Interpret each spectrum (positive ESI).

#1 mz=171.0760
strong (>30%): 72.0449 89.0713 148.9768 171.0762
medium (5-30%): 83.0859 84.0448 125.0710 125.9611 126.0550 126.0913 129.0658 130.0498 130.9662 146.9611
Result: [M+H-H2O]+ of C7H12N2O4; best candidate, uncertain: Aceglutamide, CC(=O)NC(CCC(N)=O)C(=O)O. (p = 0.52) The spectrum may be mixed. Retention 1.7 min. CE 30.
Candidates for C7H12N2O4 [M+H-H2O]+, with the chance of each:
52% Aceglutamide, CC(=O)NC(CCC(N)=O)C(=O)O
48% not listed
Peaks:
72.0449: C3H6NO+
83.0859: C6H11+
84.0448: C4H6NO+
89.0713: C3H9N2O+
125.0710: C6H9N2O+
126.0550: C6H8NO2+
129.0658: C5H9N2O2+
130.0498: C5H8NO3+
171.0762: C7H11N2O3+ precursor

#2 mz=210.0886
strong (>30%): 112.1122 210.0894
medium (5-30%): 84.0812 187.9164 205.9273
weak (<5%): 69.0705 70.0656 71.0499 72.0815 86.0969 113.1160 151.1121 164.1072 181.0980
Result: Tentative composition C7H17NO4P+. (p = 0.66). Retention 1.7 min. CE 30.
Candidates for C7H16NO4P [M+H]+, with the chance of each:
7% 2-(cyclopentylamino)ethyl dihydrogen phosphate, O=P(O)(O)OCCNC1CCCC1
3% 2-piperidin-1-ylethyl dihydrogen phosphate, O=P(O)(O)OCCN1CCCCC1 (in silico)
90% not listed
Peaks:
70.0656: C4H8N+
84.0812: C5H10N+
86.0969: C5H12N+
112.1122: C7H14N+
210.0894: C7H17NO4P+ precursor

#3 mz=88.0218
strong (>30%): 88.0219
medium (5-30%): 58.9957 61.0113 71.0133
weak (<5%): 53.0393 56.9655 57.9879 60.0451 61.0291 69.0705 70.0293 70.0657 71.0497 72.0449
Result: Mass differences fit HCN to 61.0113. Retention 1.7 min. CE 30.

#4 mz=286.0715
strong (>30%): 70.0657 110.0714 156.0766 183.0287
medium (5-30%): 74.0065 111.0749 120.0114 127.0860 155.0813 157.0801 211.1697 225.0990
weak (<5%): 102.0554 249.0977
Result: By mass alone: 156.0766 C6H10N3O2+, 155.0813 C7H11N2O2+, 110.0714 C5H8N3+, 70.0657 C4H8N+. Retention 1.8 min. CE 30.

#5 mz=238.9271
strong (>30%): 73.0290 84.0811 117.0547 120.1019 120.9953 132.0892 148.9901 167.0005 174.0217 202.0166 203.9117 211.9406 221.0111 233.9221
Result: Not annotated. Retention 1.8 min. CE 30.

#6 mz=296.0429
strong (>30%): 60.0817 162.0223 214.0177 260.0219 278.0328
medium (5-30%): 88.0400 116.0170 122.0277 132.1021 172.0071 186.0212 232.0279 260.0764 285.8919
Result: Tentative composition C9H14NO8S+. (p = 0.57). Retention 1.8 min. CE 30.
Peaks:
60.0817: C3H10N+
88.0400: C3H6NO2+
116.0170: C4H6NOS+
122.0277: C3H8NO2S+
132.1021: C6H14NO2+
162.0223: C5H8NO3S+
172.0071: C6H6NO3S+
186.0212: C7H8NO3S+
214.0177: C8H8NO4S+
232.0279: C8H10NO5S+
260.0219: C9H10NO6S+
278.0328: C9H12NO7S+

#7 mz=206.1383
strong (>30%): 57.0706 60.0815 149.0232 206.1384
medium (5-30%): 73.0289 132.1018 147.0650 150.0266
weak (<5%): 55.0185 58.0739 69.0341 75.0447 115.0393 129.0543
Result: Composition C9H20NO4+; not identified further. (p = 1.00). Retention 1.8 min. CE 30.
Candidates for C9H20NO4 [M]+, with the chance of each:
10% C[N+](C)(C)CCC(=O)OCC(O)CO (in silico)
7% COC(=O)CC(O)C(O)C[N+](C)(C)C (in silico)
83% not listed
Peaks:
57.0706: C4H9+
60.0815: C3H10N+
69.0341: C4H5O+
73.0289: C3H5O2+
75.0447: C3H7O2+
132.1018: C6H14NO2+
147.0650: C6H11O4+
206.1384: C9H20NO4+ precursor

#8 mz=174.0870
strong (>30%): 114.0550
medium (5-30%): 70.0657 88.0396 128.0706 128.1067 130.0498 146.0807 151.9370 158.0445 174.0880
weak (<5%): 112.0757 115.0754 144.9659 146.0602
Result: Tentative composition C6H12N3O3+. A better scan would help confirm this. (p = 0.81) The spectrum may be mixed. Retention 1.9 min. CE 30.
Candidates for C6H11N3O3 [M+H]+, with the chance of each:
10% 2-oxoarginine, N=C(N)NCCCC(=O)C(=O)O
90% not listed
Peaks:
70.0657: C4H8N+
88.0396: C3H6NO2+
114.0550: C5H8NO2+
130.0498: C5H8NO3+
174.0880: C6H12N3O3+ precursor

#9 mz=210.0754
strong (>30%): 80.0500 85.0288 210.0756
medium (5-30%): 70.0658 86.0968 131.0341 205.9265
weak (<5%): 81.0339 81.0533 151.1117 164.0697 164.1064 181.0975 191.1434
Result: C10H12NO4+; most likely C10H12NO4 as [M]+. No structure assigned. (p = 0.88). Retention 1.9 min. CE 30.
Candidates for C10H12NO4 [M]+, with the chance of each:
22% O=C(O)CCC(C(=O)O)[n+]1ccccc1 (in silico)
78% not listed
Peaks:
70.0658: C4H8N+
80.0500: C5H6N+
85.0288: C4H5O2+
131.0341: C5H7O4+
210.0756: C10H12NO4+ precursor

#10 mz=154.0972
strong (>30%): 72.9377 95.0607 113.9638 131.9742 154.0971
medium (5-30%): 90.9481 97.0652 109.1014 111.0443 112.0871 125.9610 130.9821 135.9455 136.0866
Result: Composition C7H12N3O+; not identified further. Retention 2.0 min. CE 30.

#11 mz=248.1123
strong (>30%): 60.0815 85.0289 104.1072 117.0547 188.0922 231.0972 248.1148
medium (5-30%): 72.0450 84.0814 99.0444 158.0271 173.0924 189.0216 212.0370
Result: Mass differences fit C2H4O2 to 188.0922. By mass alone: 173.0924 C7H13N2O3+, 117.0547 C5H9O3+, 104.1072 C5H14NO+, 99.0444 C5H7O2+, 85.0289 C4H5O2+, 84.0814 C5H10N+, 72.0450 C3H6NO+. The spectrum may be mixed. Retention 2.0 min. CE 30.

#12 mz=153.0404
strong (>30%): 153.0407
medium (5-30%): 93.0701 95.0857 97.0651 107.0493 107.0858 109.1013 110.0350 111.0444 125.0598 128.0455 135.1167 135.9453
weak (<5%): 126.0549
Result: Tentative composition C5H5N4O2+. A better scan would help confirm this. The spectrum may be mixed. Retention 2.0 min. CE 30.

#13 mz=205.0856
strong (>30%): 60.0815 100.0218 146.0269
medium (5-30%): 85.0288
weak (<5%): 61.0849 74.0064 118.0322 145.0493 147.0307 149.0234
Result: Composition C12H13O3+; not identified further. A better scan would help confirm this. Some main peaks are unassigned, so the spectrum may be mixed. The spectrum may be mixed. Retention 2.1 min. CE 30.

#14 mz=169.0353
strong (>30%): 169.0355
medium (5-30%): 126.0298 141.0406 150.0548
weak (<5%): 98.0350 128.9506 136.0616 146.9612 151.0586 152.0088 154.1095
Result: [M+H]+ of C5H4N4O3; best candidate, uncertain: Uric acid, O=c1[nH]c(=O)c2[nH]c(O)nc2[nH]1. Likely class: Imidazopyrimidines. (p = 0.59). Retention 2.1 min. CE 30.
Candidates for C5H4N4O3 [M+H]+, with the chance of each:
59% Uric acid, O=c1[nH]c(=O)c2[nH]c(O)nc2[nH]1
12% 2,4-dihydro-1H-pyrazolo[4,3-d]pyrimidine-3,5,7-trione, O=c1[nH]c(=O)c2[nH][nH]c(=O)c2[nH]1
4% 3-hydroxy-7,9-dihydropurine-2,8-dione, O=c1[nH]c2cnc(=O)n(O)c2[nH]1
3% (2,4,6-trioxo-1,3-diazinan-5-yl)cyanamide, N#CNC1C(=O)NC(=O)NC1=O
22% not listed
Peaks:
98.0350: C3H4N3O+
126.0298: C4H4N3O2+
141.0406: C4H5N4O2+
169.0355: C5H5N4O3+ precursor

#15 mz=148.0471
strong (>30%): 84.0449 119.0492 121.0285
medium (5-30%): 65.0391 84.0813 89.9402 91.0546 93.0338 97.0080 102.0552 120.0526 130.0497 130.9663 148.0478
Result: By mass alone: 102.0552 C4H8NO2+, 84.0449 C4H6NO+. Retention 2.1 min. CE 30.

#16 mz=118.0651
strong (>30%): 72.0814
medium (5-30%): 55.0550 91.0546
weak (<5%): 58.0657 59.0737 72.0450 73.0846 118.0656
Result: Composition C8H8N+; not identified further. Some main peaks are unassigned, so the spectrum may be mixed. The spectrum may be mixed. Retention 2.2 min. CE 30.

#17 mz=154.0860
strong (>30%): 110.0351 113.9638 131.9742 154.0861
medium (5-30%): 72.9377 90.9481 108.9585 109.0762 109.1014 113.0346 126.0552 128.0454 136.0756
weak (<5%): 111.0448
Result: Tentative composition C8H12NO2+. Retention 2.2 min. CE 30.

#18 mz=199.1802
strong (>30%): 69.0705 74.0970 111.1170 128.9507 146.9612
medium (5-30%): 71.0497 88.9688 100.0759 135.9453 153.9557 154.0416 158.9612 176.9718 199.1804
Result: C11H23N2O+; most likely C11H22N2O as [M+H]+. No structure assigned. (p = 0.76) The spectrum may be mixed. Retention 2.2 min. CE 30.
Peaks:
69.0705: C5H9+
71.0497: C4H7O+
74.0970: C4H12N+
100.0759: C5H10NO+
111.1170: C8H15+
199.1804: C11H23N2O+ precursor

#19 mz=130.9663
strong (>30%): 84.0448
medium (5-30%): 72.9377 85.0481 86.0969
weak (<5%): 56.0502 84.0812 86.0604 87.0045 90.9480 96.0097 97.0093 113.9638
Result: No confident match or formula. The spectrum may be mixed. Retention 2.2 min. CE 30.

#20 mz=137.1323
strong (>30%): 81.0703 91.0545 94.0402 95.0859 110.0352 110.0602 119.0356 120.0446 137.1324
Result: Composition C10H17+; not identified further. The spectrum may be mixed. Retention 2.2 min. CE 30.

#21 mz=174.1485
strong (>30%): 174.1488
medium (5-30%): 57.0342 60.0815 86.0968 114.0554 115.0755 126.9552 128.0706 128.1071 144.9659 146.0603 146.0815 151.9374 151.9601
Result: Composition C9H20NO2+; not identified further. The spectrum may be mixed. Retention 2.4 min. CE 30.

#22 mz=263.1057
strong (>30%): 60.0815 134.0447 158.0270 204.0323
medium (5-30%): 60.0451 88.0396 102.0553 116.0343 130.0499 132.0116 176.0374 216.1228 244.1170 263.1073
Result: Mass differences fit C3H9N to 204.0323. By mass alone: 130.0499 C5H8NO3+, 116.0343 C4H6NO3+, 102.0553 C4H8NO2+, 88.0396 C3H6NO2+. Retention 2.4 min. CE 30.

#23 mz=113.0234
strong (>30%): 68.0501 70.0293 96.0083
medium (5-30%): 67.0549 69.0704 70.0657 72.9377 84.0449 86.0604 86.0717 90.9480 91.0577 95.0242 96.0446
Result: Unknown. The spectrum may be mixed. Retention 2.5 min. CE 30.

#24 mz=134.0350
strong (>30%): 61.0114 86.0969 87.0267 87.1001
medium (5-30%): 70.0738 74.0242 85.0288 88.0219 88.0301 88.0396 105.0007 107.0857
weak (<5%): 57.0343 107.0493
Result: By mass alone: 85.0288 C4H5O2+. The spectrum may be mixed. Retention 2.5 min. CE 30.

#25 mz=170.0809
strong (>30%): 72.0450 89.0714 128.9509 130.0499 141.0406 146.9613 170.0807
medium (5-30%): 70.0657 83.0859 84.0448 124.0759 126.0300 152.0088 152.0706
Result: Tentative composition C8H12NO3+. This ion alone may not settle the call. The spectrum may be mixed. Retention 2.5 min. CE 30.

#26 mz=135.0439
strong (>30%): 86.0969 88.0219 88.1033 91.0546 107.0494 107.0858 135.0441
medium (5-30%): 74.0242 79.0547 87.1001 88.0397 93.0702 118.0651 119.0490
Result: Mass differences fit CO to 107.0494, CO2 to 91.0546. By mass alone: 107.0494 C7H7O+, 91.0546 C7H7+, 79.0547 C6H7+. The spectrum may be mixed. Retention 2.5 min. CE 30.

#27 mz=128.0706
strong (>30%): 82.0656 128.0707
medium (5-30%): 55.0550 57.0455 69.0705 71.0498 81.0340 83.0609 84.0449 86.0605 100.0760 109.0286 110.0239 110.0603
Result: Tentative composition C6H10NO2+. (p = 0.81). Retention 2.6 min. CE 30.
Peaks:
55.0550: C4H7+
69.0705: C5H9+
71.0498: C4H7O+
81.0340: C5H5O+
82.0656: C5H8N+
84.0449: C4H6NO+
86.0605: C4H8NO+
100.0760: C5H10NO+
110.0603: C6H8NO+
128.0707: C6H10NO2+ precursor

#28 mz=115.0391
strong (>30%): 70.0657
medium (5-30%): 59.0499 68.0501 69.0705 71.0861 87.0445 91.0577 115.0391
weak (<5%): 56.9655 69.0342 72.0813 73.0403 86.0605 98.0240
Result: By mass alone: 87.0445 C4H7O2+. The spectrum may be mixed. Retention 2.9 min. CE 30.

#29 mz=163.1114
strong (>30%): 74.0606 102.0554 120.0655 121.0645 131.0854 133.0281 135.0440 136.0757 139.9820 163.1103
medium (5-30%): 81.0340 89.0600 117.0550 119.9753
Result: Mass differences fit CH4O to 131.0854, C3H6 to 121.0645. By mass alone: 131.0854 C10H11+, 121.0645 C8H9O+, 81.0340 C5H5O+. The spectrum may be mixed. Retention 3.0 min. CE 30.

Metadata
Source: Mus musculus
Instrument: Thermo Q Exactive Orbitrap
This injection: method: positive mode; time: day 21 after surgery; material: kidney; treatment: unilateral ischemia-reperfusion (UIR); strain: C57BL/6
Data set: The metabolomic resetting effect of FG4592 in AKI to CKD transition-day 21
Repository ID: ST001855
